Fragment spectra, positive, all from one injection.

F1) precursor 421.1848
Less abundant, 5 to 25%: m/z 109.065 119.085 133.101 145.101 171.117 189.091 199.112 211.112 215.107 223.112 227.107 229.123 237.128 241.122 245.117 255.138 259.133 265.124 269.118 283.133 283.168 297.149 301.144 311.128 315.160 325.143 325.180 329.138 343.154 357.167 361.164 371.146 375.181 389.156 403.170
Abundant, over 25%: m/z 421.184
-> Ion C22H29O8+, likely [M+H]+ of C22H28O8; structure open. Estimated probability 0.87. tR 7.8 min.
Annotated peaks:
- 421.184 C22H29O8+ precursor
- 375.181 C21H27O6+ (CH2O2 lost)
- 361.164 C20H25O6+ (C2H4O2 lost)
- 343.154 C20H23O5+ (C2H6O3 lost)
- 329.138 C19H21O5+ (C3H8O3 lost)
- 325.180 C21H25O3+ (CH4O5 lost)
- 325.143 C20H21O4+ (C2H8O4 lost)
- 315.160 C19H23O4+
- 311.128 C19H19O4+
- 301.144 C18H21O4+
- 297.149 C19H21O3+
- 283.168 C19H23O2+
- 283.133 C18H19O3+
- 269.118 C17H17O3+
- 259.133 C16H19O3+
- 255.138 C17H19O2+
- 245.117 C15H17O3+
- 241.122 C16H17O2+
- 237.128 C17H17O+
- 229.123 C15H17O2+
- 227.107 C15H15O2+
- 223.112 C16H15O+
- 215.107 C14H15O2+
- 211.112 C15H15O+
- 199.112 C14H15O+
- 189.091 C12H13O2+
- 171.117 C13H15+
- 145.101 C11H13+
- 133.101 C10H13+
- 119.085 C9H11+
- 109.065 C7H9O+

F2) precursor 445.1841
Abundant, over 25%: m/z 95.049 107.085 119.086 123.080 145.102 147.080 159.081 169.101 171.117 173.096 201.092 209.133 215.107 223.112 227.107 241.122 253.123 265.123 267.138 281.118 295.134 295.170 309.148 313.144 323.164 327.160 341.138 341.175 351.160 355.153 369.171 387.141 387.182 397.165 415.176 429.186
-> Best ion formula, uncertain: C22H30NaO8+. This ion alone may not settle the call. Estimated probability 0.56. tR 7.8 min.
Annotated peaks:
- 387.141 C19H24NaO7+ (C3H6O lost)
- 369.171 C22H25O5+ (H5NaO3 lost)
- 355.153 C21H23O5+ (CH7NaO3 lost)
- 351.160 C22H23O4+ (H7NaO4 lost)
- 341.175 C21H25O4+
- 341.138 C20H21O5+
- 327.160 C20H23O4+
- 323.164 C21H23O3+
- 313.144 C19H21O4+
- 309.148 C20H21O3+
- 295.170 C20H23O2+
- 267.138 C18H19O2+
- 253.123 C17H17O2+
- 241.122 C16H17O2+
- 227.107 C15H15O2+
- 223.112 C16H15O+
- 215.107 C14H15O2+
- 209.133 C16H17+
- 201.092 C13H13O2+
- 173.096 C12H13O+
- 171.117 C13H15+
- 169.101 C13H13+
- 159.081 C11H11O+
- 147.080 C10H11O+
- 145.102 C11H13+
- 123.080 C8H11O+
- 119.086 C9H11+
- 107.085 C8H11+
- 95.049 C6H7O+

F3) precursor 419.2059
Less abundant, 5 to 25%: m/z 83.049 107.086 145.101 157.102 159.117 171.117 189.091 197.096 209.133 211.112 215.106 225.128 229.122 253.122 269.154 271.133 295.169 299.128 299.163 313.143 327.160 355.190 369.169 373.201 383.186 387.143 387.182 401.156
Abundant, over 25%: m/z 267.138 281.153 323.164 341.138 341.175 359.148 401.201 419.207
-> Best ion formula, uncertain: C23H31O7+. Estimated probability 0.84. tR 7.8 min.
Annotated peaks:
- 419.207 C23H31O7+ precursor
- 373.201 C22H29O5+ (CH2O2 lost)
- 369.169 C22H25O5+ (CH6O2 lost)
- 359.148 C20H23O6+ (C3H8O lost)
- 355.190 C22H27O4+ (CH2O2 + H2O lost)
- 341.175 C21H25O4+ (C2H6O3 lost)
- 341.138 C20H21O5+ (C3H10O2 lost)
- 327.160 C20H23O4+ (C3H8O3 lost)
- 323.164 C21H23O3+ (C2H8O4 lost)
- 313.143 C19H21O4+
- 299.163 C19H23O3+
- 299.128 C18H19O4+
- 295.169 C20H23O2+
- 281.153 C19H21O2+
- 271.133 C17H19O3+
- 269.154 C18H21O2+
- 267.138 C18H19O2+
- 253.122 C17H17O2+
- 229.122 C15H17O2+
- 225.128 C16H17O+
- 215.106 C14H15O2+
- 211.112 C15H15O+
- 209.133 C16H17+
- 197.096 C14H13O+
- 189.091 C12H13O2+
- 171.117 C13H15+
- 159.117 C12H15+
- 157.102 C12H13+
- 145.101 C11H13+
- 107.086 C8H11+
- 83.049 C5H7O+

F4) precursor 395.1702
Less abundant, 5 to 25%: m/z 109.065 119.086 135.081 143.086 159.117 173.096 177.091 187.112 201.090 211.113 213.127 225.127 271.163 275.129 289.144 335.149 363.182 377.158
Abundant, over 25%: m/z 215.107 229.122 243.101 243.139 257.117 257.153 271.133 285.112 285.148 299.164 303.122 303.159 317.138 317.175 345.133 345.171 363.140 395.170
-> Ion C20H27O8+, likely [M+H]+ of C20H26O8; structure open. Estimated probability 0.88. tR 7.9 min.
Annotated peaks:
- 395.170 C20H27O8+ precursor
- 345.133 C19H21O6+ (CH6O2 lost)
- 335.149 C18H23O6+ (C2H4O2 lost)
- 317.175 C19H25O4+ (CH2O4 lost)
- 317.138 C18H21O5+ (C2H6O3 lost)
- 303.159 C18H23O4+ (C2H4O4 lost)
- 303.122 C17H19O5+ (C3H8O3 lost)
- 299.164 C19H23O3+ (CH4O5 lost)
- 289.144 C17H21O4+
- 285.148 C18H21O3+
- 285.112 C17H17O4+
- 275.129 C16H19O4+
- 271.133 C17H19O3+
- 257.153 C17H21O2+
- 257.117 C16H17O3+
- 243.139 C16H19O2+
- 243.101 C15H15O3+
- 229.122 C15H17O2+
- 225.127 C16H17O+
- 215.107 C14H15O2+
- 213.127 C15H17O+
- 211.113 C15H15O+
- 201.090 C13H13O2+
- 187.112 C13H15O+
- 177.091 C11H13O2+
- 173.096 C12H13O+
- 159.117 C12H15+
- 143.086 C11H11+
- 135.081 C9H11O+
- 119.086 C9H11+
- 109.065 C7H9O+

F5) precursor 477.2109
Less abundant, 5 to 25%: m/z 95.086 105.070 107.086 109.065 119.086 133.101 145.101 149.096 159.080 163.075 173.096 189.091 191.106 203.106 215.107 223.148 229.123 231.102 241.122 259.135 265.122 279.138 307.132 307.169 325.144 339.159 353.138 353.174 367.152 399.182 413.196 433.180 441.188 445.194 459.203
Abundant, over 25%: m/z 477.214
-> Best ion formula, uncertain: C25H33O9+. Estimated probability 0.54. tR 7.9 min.
Annotated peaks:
- 477.214 C25H33O9+ precursor
- 413.196 C24H29O6+ (CH2O2 + H2O lost)
- 353.174 C22H25O4+
- 339.159 C21H23O4+
- 325.144 C20H21O4+
- 307.169 C21H23O2+
- 279.138 C19H19O2+
- 265.122 C18H17O2+
- 241.122 C16H17O2+
- 231.102 C14H15O3+
- 223.148 C17H19+
- 215.107 C14H15O2+
- 203.106 C13H15O2+
- 191.106 C12H15O2+
- 189.091 C12H13O2+
- 173.096 C12H13O+
- 163.075 C10H11O2+
- 159.080 C11H11O+
- 149.096 C10H13O+
- 145.101 C11H13+
- 133.101 C10H13+
- 119.086 C9H11+
- 109.065 C7H9O+
- 107.086 C8H11+
- 105.070 C8H9+
- 95.086 C7H11+

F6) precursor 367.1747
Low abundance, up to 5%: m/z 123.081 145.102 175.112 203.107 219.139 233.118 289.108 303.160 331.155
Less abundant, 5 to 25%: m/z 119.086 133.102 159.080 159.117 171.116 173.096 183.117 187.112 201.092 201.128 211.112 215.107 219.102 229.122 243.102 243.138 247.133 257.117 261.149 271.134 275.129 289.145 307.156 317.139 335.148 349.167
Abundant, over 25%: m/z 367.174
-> Ion C19H27O7+, likely [M+H]+ of C19H26O7; structure open. Estimated probability 0.94. tR 7.9 min.
Annotated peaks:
- 367.174 C19H27O7+ precursor
- 335.148 C18H23O6+ (CH4O lost)
- 331.155 C19H23O5+ (2 H2O lost)
- 317.139 C18H21O5+ (CH6O2 lost)
- 303.160 C18H23O4+ (CH2O2 + H2O lost)
- 271.134 C17H19O3+ (C2H8O4 lost)
- 261.149 C16H21O3+
- 257.117 C16H17O3+
- 247.133 C15H19O3+
- 243.138 C16H19O2+
- 229.122 C15H17O2+
- 219.139 C14H19O2+
- 219.102 C13H15O3+
- 215.107 C14H15O2+
- 203.107 C13H15O2+
- 201.128 C14H17O+
- 201.092 C13H13O2+
- 187.112 C13H15O+
- 183.117 C14H15+
- 175.112 C12H15O+
- 173.096 C12H13O+
- 171.116 C13H15+
- 159.117 C12H15+
- 159.080 C11H11O+
- 145.102 C11H13+
- 133.102 C10H13+
- 123.081 C8H11O+
- 119.086 C9H11+

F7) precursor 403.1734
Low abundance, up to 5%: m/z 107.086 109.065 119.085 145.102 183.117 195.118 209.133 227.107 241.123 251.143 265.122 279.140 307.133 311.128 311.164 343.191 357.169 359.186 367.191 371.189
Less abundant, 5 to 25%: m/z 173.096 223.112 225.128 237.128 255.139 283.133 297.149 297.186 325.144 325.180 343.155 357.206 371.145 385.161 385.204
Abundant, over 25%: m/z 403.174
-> Best ion formula, uncertain: C22H27O7+. A better scan would help confirm this. Estimated probability 0.71. tR 8.0 min.
Annotated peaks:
- 403.174 C22H27O7+ precursor
- 359.186 C21H27O5+ (CO2 lost)
- 357.169 C21H25O5+ (CH2O2 lost)
- 325.180 C21H25O3+ (CH2O4 lost)
- 325.144 C20H21O4+ (C2H6O3 lost)
- 311.164 C20H23O3+ (C2H4O4 lost)
- 311.128 C19H19O4+ (C3H8O3 lost)
- 307.133 C20H19O3+ (C2H8O4 lost)
- 297.149 C19H21O3+
- 283.133 C18H19O3+
- 265.122 C18H17O2+
- 255.139 C17H19O2+
- 251.143 C18H19O+
- 241.123 C16H17O2+
- 237.128 C17H17O+
- 227.107 C15H15O2+
- 225.128 C16H17O+
- 223.112 C16H15O+
- 209.133 C16H17+
- 195.118 C15H15+
- 183.117 C14H15+
- 173.096 C12H13O+
- 145.102 C11H13+
- 119.085 C9H11+
- 109.065 C7H9O+
- 107.086 C8H11+

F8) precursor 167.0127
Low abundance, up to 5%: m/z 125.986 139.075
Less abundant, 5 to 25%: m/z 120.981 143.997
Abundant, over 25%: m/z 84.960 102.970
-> Likely inorganic or metal-containing ion. Estimated probability 0.80. tR 8.1 min.

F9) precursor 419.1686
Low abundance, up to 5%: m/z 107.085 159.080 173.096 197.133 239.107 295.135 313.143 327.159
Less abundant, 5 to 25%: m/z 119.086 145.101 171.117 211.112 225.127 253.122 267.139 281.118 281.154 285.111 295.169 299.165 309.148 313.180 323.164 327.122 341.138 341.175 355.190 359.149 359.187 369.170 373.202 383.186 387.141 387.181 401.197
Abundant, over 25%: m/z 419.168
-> Best ion formula, uncertain: C22H27O8+. May be an in-source fragment. Estimated probability 0.74. tR 8.2 min.
Annotated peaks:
- 419.168 C22H27O8+ precursor
- 359.149 C20H23O6+ (C2H4O2 lost)
- 341.175 C21H25O4+ (CH2O4 lost)
- 341.138 C20H21O5+ (C2H6O3 lost)
- 327.159 C20H23O4+ (C2H4O4 lost)
- 327.122 C19H19O5+ (C3H8O3 lost)
- 323.164 C21H23O3+ (CH4O5 lost)
- 313.180 C20H25O3+
- 313.143 C19H21O4+
- 309.148 C20H21O3+
- 295.169 C20H23O2+
- 285.111 C17H17O4+
- 281.154 C19H21O2+
- 281.118 C18H17O3+
- 267.139 C18H19O2+
- 253.122 C17H17O2+
- 239.107 C16H15O2+
- 225.127 C16H17O+
- 211.112 C15H15O+
- 197.133 C15H17+
- 173.096 C12H13O+
- 171.117 C13H15+
- 159.080 C11H11O+
- 145.101 C11H13+
- 119.086 C9H11+
- 107.085 C8H11+

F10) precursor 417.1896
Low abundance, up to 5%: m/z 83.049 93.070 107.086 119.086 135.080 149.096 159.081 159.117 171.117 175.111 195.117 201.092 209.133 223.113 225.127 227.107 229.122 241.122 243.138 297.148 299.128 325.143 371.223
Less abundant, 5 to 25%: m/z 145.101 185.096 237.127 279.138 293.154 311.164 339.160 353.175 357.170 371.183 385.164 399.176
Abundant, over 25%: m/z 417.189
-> Best ion formula, uncertain: C23H29O7+. A better scan would help confirm this. Estimated probability 0.78. tR 8.2 min.
Annotated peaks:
- 417.189 C23H29O7+ precursor
- 385.164 C22H25O6+ (CH4O lost)
- 357.170 C21H25O5+ (C2H4O2 lost)
- 353.175 C22H25O4+ (CH2O2 + H2O lost)
- 339.160 C21H23O4+ (C2H6O3 lost)
- 325.143 C20H21O4+ (C3H8O3 lost)
- 311.164 C20H23O3+
- 299.128 C18H19O4+
- 297.148 C19H21O3+
- 293.154 C20H21O2+
- 279.138 C19H19O2+
- 243.138 C16H19O2+
- 241.122 C16H17O2+
- 237.127 C17H17O+
- 229.122 C15H17O2+
- 227.107 C15H15O2+
- 225.127 C16H17O+
- 223.113 C16H15O+
- 209.133 C16H17+
- 195.117 C15H15+
- 185.096 C13H13O+
- 175.111 C12H15O+
- 171.117 C13H15+
- 159.117 C12H15+
- 159.081 C11H11O+
- 149.096 C10H13O+
- 145.101 C11H13+
- 135.080 C9H11O+
- 119.086 C9H11+
- 107.086 C8H11+
- 93.070 C7H9+
- 83.049 C5H7O+

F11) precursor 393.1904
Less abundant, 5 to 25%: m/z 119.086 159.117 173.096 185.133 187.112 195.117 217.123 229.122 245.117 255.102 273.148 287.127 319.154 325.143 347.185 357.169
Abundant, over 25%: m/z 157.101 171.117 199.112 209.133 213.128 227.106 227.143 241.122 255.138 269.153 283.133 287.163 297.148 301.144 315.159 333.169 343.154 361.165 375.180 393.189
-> Ion C21H29O7+, likely [M+H]+ of C21H28O7; structure open. Estimated probability 0.88. tR 8.3 min.
Annotated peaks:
- 393.189 C21H29O7+ precursor
- 375.180 C21H27O6+ (H2O lost)
- 361.165 C20H25O6+ (CH4O lost)
- 357.169 C21H25O5+ (2 H2O lost)
- 347.185 C20H27O5+ (CH2O2 lost)
- 343.154 C20H23O5+ (CH6O2 lost)
- 333.169 C19H25O5+ (C2H4O2 lost)
- 325.143 C20H21O4+ (CH8O3 lost)
- 319.154 C18H23O5+ (C3H6O2 lost)
- 315.159 C19H23O4+ (C2H6O3 lost)
- 301.144 C18H21O4+ (C3H8O3 lost)
- 297.148 C19H21O3+ (C2H8O4 lost)
- 287.163 C18H23O3+
- 287.127 C17H19O4+
- 283.133 C18H19O3+
- 273.148 C17H21O3+
- 269.153 C18H21O2+
- 255.138 C17H19O2+
- 245.117 C15H17O3+
- 241.122 C16H17O2+
- 229.122 C15H17O2+
- 227.143 C16H19O+
- 227.106 C15H15O2+
- 217.123 C14H17O2+
- 213.128 C15H17O+
- 209.133 C16H17+
- 199.112 C14H15O+
- 195.117 C15H15+
- 187.112 C13H15O+
- 185.133 C14H17+
- 173.096 C12H13O+
- 171.117 C13H15+
- 159.117 C12H15+
- 157.101 C12H13+
- 119.086 C9H11+

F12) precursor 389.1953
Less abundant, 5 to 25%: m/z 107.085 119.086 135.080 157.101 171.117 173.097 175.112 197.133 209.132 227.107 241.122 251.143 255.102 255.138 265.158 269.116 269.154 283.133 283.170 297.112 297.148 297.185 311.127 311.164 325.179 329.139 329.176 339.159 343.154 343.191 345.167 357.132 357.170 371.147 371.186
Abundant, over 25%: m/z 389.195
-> Ion C22H29O6+, likely [M+H]+ of C22H28O6; structure open. Estimated probability 0.71. tR 8.4 min.
Possible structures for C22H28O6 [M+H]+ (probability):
- 0.35 Quassin, COC1=CC(C)C2CC3OC(=O)CC4C(C)=C(OC)C(=O)C(C2(C)C1=O)C34C
- 0.65 something else
Annotated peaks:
- 389.195 C22H29O6+ precursor
- 371.186 C22H27O5+ (H2O lost)
- 357.170 C21H25O5+ (CH4O lost)
- 343.191 C21H27O4+ (CH2O2 lost)
- 343.154 C20H23O5+ (C2H6O lost)
- 339.159 C21H23O4+ (CH6O2 lost)
- 329.139 C19H21O5+ (C3H8O lost)
- 325.179 C21H25O3+ (CH2O2 + H2O lost)
- 311.164 C20H23O3+ (C2H6O3 lost)
- 297.185 C20H25O2+ (C2H4O4 lost)
- 297.148 C19H21O3+ (C3H8O3 lost)
- 283.170 C19H23O2+
- 283.133 C18H19O3+
- 269.154 C18H21O2+
- 269.116 C17H17O3+
- 265.158 C19H21O+
- 255.138 C17H19O2+
- 255.102 C16H15O3+
- 251.143 C18H19O+
- 241.122 C16H17O2+
- 227.107 C15H15O2+
- 209.132 C16H17+
- 197.133 C15H17+
- 175.112 C12H15O+
- 173.097 C12H13O+
- 171.117 C13H15+
- 157.101 C12H13+
- 135.080 C9H11O+
- 119.086 C9H11+
- 107.085 C8H11+

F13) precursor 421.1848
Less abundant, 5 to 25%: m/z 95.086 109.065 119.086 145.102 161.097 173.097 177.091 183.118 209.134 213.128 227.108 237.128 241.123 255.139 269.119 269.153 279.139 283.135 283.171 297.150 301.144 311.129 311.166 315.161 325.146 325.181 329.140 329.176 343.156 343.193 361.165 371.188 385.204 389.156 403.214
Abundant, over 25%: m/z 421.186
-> Ion formula C22H29O8+; adduct and structure open. A better scan would help confirm this. tR 8.4 min.

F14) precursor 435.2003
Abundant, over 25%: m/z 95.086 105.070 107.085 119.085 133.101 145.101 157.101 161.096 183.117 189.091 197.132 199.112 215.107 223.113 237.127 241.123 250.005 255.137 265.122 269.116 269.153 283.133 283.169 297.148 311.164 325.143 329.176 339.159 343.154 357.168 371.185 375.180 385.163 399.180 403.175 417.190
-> Ion C23H31O8+, likely [M+H]+ of C23H30O8; structure open. A better scan would help confirm this. Estimated probability 0.84. tR 8.4 min.
Annotated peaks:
- 417.190 C23H29O7+ (H2O lost)
- 403.175 C22H27O7+ (CH4O lost)
- 399.180 C23H27O6+ (2 H2O lost)
- 375.180 C21H27O6+ (C2H4O2 lost)
- 371.185 C22H27O5+ (CH2O2 + H2O lost)
- 343.154 C20H23O5+ (C3H8O3 lost)
- 339.159 C21H23O4+ (C2H8O4 lost)
- 325.143 C20H21O4+
- 311.164 C20H23O3+
- 297.148 C19H21O3+
- 283.169 C19H23O2+
- 283.133 C18H19O3+
- 269.153 C18H21O2+
- 269.116 C17H17O3+
- 255.137 C17H19O2+
- 241.123 C16H17O2+
- 237.127 C17H17O+
- 215.107 C14H15O2+
- 199.112 C14H15O+
- 197.132 C15H17+
- 189.091 C12H13O2+
- 183.117 C14H15+
- 161.096 C11H13O+
- 157.101 C12H13+
- 145.101 C11H13+
- 133.101 C10H13+
- 119.085 C9H11+
- 107.085 C8H11+
- 105.070 C8H9+
- 95.086 C7H11+

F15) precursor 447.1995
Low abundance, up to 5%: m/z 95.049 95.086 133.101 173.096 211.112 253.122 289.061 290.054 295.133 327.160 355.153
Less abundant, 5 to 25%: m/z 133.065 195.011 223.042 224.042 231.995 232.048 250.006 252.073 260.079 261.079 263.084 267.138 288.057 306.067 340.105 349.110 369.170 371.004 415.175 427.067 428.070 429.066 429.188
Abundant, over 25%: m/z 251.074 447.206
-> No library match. No confident formula. Losses from the precursor: CH4O to 415.175. By mass alone: 133.101 C10H13+, 95.086 C7H11+, 95.049 C6H7O+. tR 8.5 min.

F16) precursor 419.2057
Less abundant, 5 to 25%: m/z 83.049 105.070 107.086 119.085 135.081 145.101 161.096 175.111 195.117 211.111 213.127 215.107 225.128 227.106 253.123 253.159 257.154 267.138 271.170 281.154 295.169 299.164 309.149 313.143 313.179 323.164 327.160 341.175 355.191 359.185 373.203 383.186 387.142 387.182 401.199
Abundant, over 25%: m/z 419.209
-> Best ion formula, uncertain: C23H31O7+. Estimated probability 0.81. tR 8.5 min.
Annotated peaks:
- 419.209 C23H31O7+ precursor
- 383.186 C23H27O5+ (2 H2O lost)
- 359.185 C21H27O5+ (C2H4O2 lost)
- 355.191 C22H27O4+ (CH2O2 + H2O lost)
- 341.175 C21H25O4+ (C2H6O3 lost)
- 327.160 C20H23O4+ (C3H8O3 lost)
- 323.164 C21H23O3+ (C2H8O4 lost)
- 313.143 C19H21O4+
- 309.149 C20H21O3+
- 299.164 C19H23O3+
- 295.169 C20H23O2+
- 281.154 C19H21O2+
- 271.170 C18H23O2+
- 267.138 C18H19O2+
- 257.154 C17H21O2+
- 253.159 C18H21O+
- 253.123 C17H17O2+
- 227.106 C15H15O2+
- 225.128 C16H17O+
- 215.107 C14H15O2+
- 213.127 C15H17O+
- 211.111 C15H15O+
- 195.117 C15H15+
- 175.111 C12H15O+
- 161.096 C11H13O+
- 145.101 C11H13+
- 135.081 C9H11O+
- 119.085 C9H11+
- 107.086 C8H11+
- 105.070 C8H9+
- 83.049 C5H7O+

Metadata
Source given for the study: environmental samples
Mass spectrometer: Q Exactive
Sample: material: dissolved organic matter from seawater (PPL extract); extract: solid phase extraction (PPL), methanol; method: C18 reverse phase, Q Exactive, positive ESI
Project: Lab ETNP 2017 and 2018
Repository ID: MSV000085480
